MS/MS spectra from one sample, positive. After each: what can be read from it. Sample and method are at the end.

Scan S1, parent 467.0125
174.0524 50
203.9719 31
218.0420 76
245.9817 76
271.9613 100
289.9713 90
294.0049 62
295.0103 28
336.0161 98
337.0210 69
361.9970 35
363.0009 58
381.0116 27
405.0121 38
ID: Losses from the precursor: C3H2O3 to 381.0116. RT = 81 s

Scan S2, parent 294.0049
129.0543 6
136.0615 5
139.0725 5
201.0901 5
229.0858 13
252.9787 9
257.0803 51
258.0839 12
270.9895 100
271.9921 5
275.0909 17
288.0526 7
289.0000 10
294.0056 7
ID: No annotation. RT = 84 s

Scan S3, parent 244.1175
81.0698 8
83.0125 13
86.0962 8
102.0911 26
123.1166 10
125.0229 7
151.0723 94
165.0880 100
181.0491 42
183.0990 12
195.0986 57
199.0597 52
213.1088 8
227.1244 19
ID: Ion formula probably C11H18NO5+. This ion alone may not settle the call. Some main peaks are unassigned, so the spectrum may be mixed. RT = 86 s

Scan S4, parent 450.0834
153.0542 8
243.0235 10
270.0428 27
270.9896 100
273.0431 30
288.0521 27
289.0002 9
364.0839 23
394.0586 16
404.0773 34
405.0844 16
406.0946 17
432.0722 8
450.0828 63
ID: Losses from the precursor: CO2 to 406.0946, CH2O2 to 404.0773, C3H2O3 to 364.0839. Fragments with one fitting formula: 153.0542 C8H9O3+. RT = 90 s

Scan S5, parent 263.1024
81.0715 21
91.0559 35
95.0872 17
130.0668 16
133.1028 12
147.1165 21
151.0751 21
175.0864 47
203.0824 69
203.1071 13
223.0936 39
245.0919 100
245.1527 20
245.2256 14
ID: Ion formula probably C13H15N2O4+. A better scan would help confirm this. RT = 96 s

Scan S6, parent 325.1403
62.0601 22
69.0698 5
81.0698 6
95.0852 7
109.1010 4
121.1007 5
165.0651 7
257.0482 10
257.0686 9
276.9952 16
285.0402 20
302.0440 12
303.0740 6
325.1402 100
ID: The ion is C18H22NaO4+. This ion alone may not settle the call. RT = 100 s

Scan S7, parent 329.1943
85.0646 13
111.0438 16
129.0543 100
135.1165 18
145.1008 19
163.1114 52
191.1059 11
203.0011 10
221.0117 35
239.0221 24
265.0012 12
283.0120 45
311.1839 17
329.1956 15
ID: Likely formula C17H28O6 ([M+H]+, ion C17H29O6+). RT = 104 s.
Peak assignments: m/z 329.1956 precursor; m/z 311.1839 C17H27O5+ (loss of H2O); m/z 163.1114 C11H15O+; m/z 145.1008 C11H13+; m/z 135.1165 C10H15+; m/z 129.0543 C6H9O3+; m/z 111.0438 C6H7O2+; m/z 85.0646 C5H9O+

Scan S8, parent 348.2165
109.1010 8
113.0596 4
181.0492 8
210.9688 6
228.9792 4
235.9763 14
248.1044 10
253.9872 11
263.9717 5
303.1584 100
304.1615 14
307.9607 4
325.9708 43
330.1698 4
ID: Ion formula probably C20H30NO4+. This spectrum alone may not be enough to confirm it. RT = 108 s.
Peak assignments: m/z 303.1584 C18H23O4+ (loss of C2H7N); m/z 248.1044 C14H16O4+•; m/z 181.0492 C9H9O4+; m/z 113.0596 C6H9O2+; m/z 109.1010 C8H13+

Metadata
Sample origin: Alternaria
MS platform: Q Exactive
Run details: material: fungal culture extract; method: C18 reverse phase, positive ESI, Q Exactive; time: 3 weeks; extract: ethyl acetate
Title: Chemical and Genetic Fungal Diversity
Keywords: LCMS, ALTERNARIA
Accession: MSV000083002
